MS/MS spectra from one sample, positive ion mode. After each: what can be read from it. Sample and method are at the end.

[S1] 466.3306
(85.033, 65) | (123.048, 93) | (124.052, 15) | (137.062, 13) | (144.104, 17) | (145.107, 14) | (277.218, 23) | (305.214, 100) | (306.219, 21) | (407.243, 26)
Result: Not annotated. It comes off at 5.3 min.

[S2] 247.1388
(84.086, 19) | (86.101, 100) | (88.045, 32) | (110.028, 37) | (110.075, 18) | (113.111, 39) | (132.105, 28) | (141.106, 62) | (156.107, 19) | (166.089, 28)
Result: No annotation. It comes off at 1.0 min.

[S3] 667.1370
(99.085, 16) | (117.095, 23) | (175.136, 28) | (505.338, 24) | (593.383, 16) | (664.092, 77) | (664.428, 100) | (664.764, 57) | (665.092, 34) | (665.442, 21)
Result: No confident match or formula. It comes off at 8.9 min.

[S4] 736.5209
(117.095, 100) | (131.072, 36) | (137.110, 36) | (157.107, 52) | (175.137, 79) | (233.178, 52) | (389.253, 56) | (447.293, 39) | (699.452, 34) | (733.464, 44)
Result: No annotation. It comes off at 8.7 min.

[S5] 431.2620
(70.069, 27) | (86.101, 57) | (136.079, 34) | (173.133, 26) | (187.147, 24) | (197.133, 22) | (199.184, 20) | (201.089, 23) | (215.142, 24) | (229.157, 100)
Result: No annotation. It comes off at 2.8 min.

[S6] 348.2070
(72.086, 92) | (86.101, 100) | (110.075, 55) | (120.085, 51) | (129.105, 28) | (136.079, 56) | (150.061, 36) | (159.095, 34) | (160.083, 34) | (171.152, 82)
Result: No annotation. It comes off at 2.9 min.

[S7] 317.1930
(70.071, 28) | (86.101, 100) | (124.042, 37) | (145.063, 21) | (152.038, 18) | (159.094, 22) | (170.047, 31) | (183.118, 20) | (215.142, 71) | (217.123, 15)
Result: Unknown. It comes off at 1.4 min.

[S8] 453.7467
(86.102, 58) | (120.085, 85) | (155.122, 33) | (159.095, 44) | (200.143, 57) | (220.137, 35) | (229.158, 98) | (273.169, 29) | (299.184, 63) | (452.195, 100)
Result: No confident match or formula. It comes off at 3.5 min.

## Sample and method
Organism: Mus musculus
Acquired on: impact
Preparation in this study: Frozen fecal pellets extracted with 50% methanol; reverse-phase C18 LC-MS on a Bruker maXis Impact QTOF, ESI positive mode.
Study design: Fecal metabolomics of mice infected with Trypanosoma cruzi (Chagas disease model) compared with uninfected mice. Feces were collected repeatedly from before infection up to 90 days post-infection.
Method: LC-MS C18 positive ESI, maXis Impact
Extract: 50% methanol
Latitude and longitude as deposited: 32.84 N, 117.26 W
Time: day 64 post-infection
Treatment: uninfected control
Infection phase: post
Material: feces
Health: healthy
Keywords: Chagas, fecal, Trypanosoma cruzi
